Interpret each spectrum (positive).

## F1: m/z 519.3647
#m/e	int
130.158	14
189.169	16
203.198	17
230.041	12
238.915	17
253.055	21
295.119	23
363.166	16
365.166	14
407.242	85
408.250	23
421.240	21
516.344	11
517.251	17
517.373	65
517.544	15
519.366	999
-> Ion formula probably C29H52NaO6+. Another ion of the same compound would help confirm this. Observed at 11.0 min.

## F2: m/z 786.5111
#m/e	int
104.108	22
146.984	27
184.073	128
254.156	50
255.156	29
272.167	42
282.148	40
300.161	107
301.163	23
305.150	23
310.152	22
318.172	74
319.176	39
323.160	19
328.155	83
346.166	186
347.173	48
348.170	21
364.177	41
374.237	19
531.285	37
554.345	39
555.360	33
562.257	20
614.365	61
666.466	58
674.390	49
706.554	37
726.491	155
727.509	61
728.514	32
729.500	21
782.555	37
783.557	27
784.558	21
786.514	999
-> Neutral losses: C2H4O2 to 726.491. Small ions: 104.108 C5H14NO+. Formula: undetermined. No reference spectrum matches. Observed at 11.0 min.

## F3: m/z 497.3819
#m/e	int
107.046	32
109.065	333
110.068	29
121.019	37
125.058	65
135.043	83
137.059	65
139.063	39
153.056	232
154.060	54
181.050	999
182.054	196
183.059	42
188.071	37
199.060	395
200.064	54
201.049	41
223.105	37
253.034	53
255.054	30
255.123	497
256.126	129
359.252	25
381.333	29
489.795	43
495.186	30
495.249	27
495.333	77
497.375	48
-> Ion C29H53O6+, likely [M+H]+ of C29H52O6; structure open. (p = 0.80). Observed at 11.1 min.
Annotated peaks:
109.065 = C7H9O+
135.043 = C8H7O2+
137.059 = C8H9O2+
153.056 = C8H9O3+
181.050 = C9H9O4+
199.060 = C9H11O5+
255.123 = C13H19O5+

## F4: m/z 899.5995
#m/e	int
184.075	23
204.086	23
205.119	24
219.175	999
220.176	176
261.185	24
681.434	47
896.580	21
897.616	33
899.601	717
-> Ion formula probably C56H83O9+. Another ion of the same compound would help confirm this. (p = 0.65). Observed at 10.8 min.
Annotated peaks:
219.175 = C15H23O+
681.434 = C41H61O8+
899.601 = precursor

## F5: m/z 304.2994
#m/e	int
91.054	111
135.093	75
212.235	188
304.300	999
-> Ion formula probably C21H38N+. Observed at 11.1 min.

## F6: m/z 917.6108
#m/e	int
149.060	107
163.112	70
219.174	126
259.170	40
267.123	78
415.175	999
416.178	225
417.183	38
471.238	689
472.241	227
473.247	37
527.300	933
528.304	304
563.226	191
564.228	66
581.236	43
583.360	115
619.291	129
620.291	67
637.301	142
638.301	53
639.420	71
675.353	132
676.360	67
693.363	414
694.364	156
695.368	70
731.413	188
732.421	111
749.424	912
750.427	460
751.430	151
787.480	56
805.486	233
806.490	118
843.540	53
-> Tentatively CC(C)(C)c1cc(CCC(=O)OCC(CO)(COC(=O)CCc2cc(C(C)(C)C)c(O)c(C(C)(C)C)c2)COC(=O)CCc2cc(C(C)(C)C)c(O)c(C(C)(C)C)c2)cc(C(C)(C)C)c1O (C56H84O10, [M+H]+). (p = 0.66). Observed at 10.8 min.
Annotated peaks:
149.060 = C9H9O2+
163.112 = C11H15O+
219.174 = C15H23O+
259.170 = C17H23O2+
267.123 = C14H19O5+
415.175 = C23H27O7+
471.238 = C27H35O7+
527.300 = C31H43O7+
563.226 = C32H35O9+
581.236 = C32H37O10+
583.360 = C35H51O7+
619.291 = C36H43O9+
637.301 = C36H45O10+
675.353 = C40H51O9+
693.363 = C40H53O10+
731.413 = C44H59O9+ (C12H26O lost)
749.424 = C44H61O10+ (C12H24 lost)
787.480 = C48H67O9+ (C8H18O lost)
805.486 = C48H69O10+ (C8H16 lost)
843.540 = C52H75O9+ (C4H10O lost)
Candidates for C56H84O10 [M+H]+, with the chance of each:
0.66 CC(C)(C)c1cc(CCC(=O)OCC(CO)(COC(=O)CCc2cc(C(C)(C)C)c(O)c(C(C)(C)C)c2)COC(=O)CCc2cc(C(C)(C)C)c(O)c(C(C)(C)C)c2)cc(C(C)(C)C)c1O
0.34 something else

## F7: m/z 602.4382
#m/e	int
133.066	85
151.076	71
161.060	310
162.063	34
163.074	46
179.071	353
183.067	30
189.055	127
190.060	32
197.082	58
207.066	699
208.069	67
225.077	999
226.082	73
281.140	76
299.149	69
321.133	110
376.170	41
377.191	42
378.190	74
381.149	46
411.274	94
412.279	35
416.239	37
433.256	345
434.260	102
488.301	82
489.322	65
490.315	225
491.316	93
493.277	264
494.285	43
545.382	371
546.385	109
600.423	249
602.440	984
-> Candidate ion formulas, none certain: C36H60NO6+ (score 0.17, explains 81%). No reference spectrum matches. Observed at 11.0 min.

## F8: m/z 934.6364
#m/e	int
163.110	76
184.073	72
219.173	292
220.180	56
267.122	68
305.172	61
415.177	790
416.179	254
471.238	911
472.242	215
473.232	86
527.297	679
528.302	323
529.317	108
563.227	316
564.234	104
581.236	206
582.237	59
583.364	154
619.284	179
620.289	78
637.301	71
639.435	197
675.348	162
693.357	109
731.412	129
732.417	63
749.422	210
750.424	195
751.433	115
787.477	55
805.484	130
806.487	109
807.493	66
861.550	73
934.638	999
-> Ion formula probably C56H88NO10+. Another ion of the same compound would help confirm this. (p = 0.82). Observed at 10.8 min.
Annotated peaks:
267.122 = C14H19O5+
415.177 = C23H27O7+
471.238 = C27H35O7+
473.232 = C30H33O5+
529.317 = C31H45O7+
581.236 = C32H37O10+
583.364 = C35H51O7+
637.301 = C36H45O10+
749.422 = C44H61O10+ (C12H27N lost)
750.424 = C43H60NO10+ (C13H28 lost)
805.484 = C48H69O10+ (C8H19N lost)
806.487 = C47H68NO10+ (C9H20 lost)
861.550 = C52H77O10+ (C4H11N lost)
934.638 = precursor

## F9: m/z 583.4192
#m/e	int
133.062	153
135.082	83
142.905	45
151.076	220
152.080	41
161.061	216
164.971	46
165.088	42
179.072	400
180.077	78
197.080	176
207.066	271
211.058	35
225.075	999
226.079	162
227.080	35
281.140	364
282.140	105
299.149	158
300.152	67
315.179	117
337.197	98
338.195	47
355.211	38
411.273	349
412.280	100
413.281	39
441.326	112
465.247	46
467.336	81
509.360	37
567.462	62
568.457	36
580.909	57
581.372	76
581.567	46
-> Ion formula probably C33H59O8+. Another ion of the same compound would help confirm this. (p = 0.73). Observed at 10.9 min.
Annotated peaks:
135.082 = C9H11O+
151.076 = C9H11O2+
161.061 = C10H9O2+
179.072 = C10H11O3+
197.080 = C10H13O4+
207.066 = C11H11O4+
225.075 = C11H13O5+
281.140 = C15H21O5+
299.149 = C15H23O6+
315.179 = C16H27O6+
411.273 = C23H39O6+ (C10H20O2 lost)
441.326 = C25H45O6+ (C8H14O2 lost)
467.336 = C27H47O6+ (C6H12O2 lost)

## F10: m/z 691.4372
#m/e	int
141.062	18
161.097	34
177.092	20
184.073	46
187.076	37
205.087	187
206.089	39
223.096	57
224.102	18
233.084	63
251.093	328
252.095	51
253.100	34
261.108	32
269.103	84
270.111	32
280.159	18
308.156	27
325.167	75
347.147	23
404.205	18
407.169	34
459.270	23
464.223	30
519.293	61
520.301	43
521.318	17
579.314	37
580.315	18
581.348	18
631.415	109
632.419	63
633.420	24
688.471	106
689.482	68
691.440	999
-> Ion formula probably C37H64NaO10+. (p = 0.59). Observed at 10.8 min.
Annotated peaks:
161.097 = C11H13O+
177.092 = C11H13O2+
187.076 = C12H11O2+
205.087 = C12H13O3+
251.093 = C13H15O5+
261.108 = C13H18NaO4+
269.103 = C13H17O6+
325.167 = C17H25O6+
407.169 = C19H28NaO8+
459.270 = C25H40NaO6+
519.293 = C27H44NaO8+ (C10H20O2 lost)
579.314 = C29H48NaO10+ (C8H16 lost)
631.415 = C35H60NaO8+ (C2H4O2 lost)
691.440 = precursor

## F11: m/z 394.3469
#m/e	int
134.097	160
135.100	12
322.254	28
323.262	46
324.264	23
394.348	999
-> [M+H]+ of C28H43N, probably DODPA, CC(C)(C)CC(C)(C)c1ccc(Nc2ccc(C(C)(C)CC(C)(C)C)cc2)cc1. Class: Benzene and substituted derivatives. (p = 0.71). Observed at 11.2 min.
Annotated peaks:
134.097 = C9H12N+
322.254 = C23H32N+ (piece *C(C)(C)c1ccc(Nc2ccc(C(C)(C)CC(C)(C)C)cc2)cc1)
394.348 = precursor
Candidates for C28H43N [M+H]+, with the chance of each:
0.71 DODPA, CC(C)(C)CC(C)(C)c1ccc(Nc2ccc(C(C)(C)CC(C)(C)C)cc2)cc1
0.12 CCCCCC(C)(C)c1ccc(Nc2ccc(C(C)(C)CCCCC)cc2)cc1
0.04 CCC(C)(C)C(C)(C)c1ccc(Nc2ccc(C(C)(C)C(C)(C)CC)cc2)cc1
0.13 something else

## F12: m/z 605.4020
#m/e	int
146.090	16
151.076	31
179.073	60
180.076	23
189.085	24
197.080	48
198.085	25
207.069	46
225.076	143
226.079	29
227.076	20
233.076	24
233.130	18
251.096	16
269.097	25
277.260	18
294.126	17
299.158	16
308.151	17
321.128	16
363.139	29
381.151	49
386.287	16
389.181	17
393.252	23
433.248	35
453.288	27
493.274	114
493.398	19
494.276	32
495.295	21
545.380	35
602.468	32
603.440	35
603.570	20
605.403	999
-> Ion formula probably C33H58NaO8+. A better scan would help confirm this. Observed at 10.9 min.

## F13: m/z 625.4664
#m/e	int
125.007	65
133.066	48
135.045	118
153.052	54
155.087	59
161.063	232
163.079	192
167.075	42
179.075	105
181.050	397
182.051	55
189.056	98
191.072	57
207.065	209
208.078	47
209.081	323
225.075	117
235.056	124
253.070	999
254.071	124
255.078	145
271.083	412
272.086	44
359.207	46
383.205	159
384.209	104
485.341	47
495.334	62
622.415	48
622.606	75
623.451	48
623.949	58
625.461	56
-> Ion formula probably C36H65O8+. (p = 0.59). Observed at 11.1 min.
Annotated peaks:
125.007 = C2H5O6+
133.066 = C9H9O+
135.045 = C8H7O2+
155.087 = C12H11+
181.050 = C9H9O4+
189.056 = C11H9O3+
191.072 = C11H11O3+
207.065 = C11H11O4+
209.081 = C11H13O4+
225.075 = C11H13O5+
253.070 = C12H13O6+
271.083 = C12H15O7+
359.207 = C18H31O7+
383.205 = C20H31O7+
495.334 = C28H47O7+ (C8H18O lost)

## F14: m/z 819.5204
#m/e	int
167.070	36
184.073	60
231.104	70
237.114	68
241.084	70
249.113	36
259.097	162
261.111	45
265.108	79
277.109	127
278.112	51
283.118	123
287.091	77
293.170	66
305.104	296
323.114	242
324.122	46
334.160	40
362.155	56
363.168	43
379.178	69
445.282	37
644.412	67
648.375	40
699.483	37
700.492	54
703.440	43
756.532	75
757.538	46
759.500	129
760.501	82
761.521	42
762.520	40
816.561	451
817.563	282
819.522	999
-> Ion C44H76NaO12+, likely [M+Na]+ of C44H76O12; structure open. (p = 0.76). Observed at 11.4 min.
Annotated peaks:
167.070 = C9H11O3+
237.114 = C13H17O4+
241.084 = C13H14NaO3+
249.113 = C14H17O4+
259.097 = C15H15O4+
265.108 = C14H17O5+
277.109 = C15H17O5+
305.104 = C16H17O6+
323.114 = C16H19O7+
363.168 = C16H27O9+
379.178 = C20H27O7+
703.440 = C38H64NaO10+ (C6H12O2 lost)
759.500 = C42H72NaO10+ (C2H4O2 lost)
819.522 = precursor

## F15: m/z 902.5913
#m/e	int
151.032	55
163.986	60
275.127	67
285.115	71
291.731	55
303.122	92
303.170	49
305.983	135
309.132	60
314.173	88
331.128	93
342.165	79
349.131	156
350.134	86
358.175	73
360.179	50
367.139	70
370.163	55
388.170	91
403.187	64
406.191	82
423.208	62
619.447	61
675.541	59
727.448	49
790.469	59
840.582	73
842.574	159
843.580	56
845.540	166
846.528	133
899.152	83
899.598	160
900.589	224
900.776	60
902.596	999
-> Neutral losses: C4H8 to 846.528, C2H4O2 to 842.574. Formula: undetermined. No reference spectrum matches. Observed at 11.2 min.

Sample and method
Sample origin: Tunicata
Instrument: Bruker Maxis qTOF
Study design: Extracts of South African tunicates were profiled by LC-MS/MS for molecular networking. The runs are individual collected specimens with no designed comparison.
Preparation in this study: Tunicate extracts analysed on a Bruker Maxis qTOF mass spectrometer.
Setting: South Africa marine collection
Method: Bruker Maxis qTOF
Material: tunicate extract
Data set: South African Tunicate Collection
Keywords: Tunicates
MassIVE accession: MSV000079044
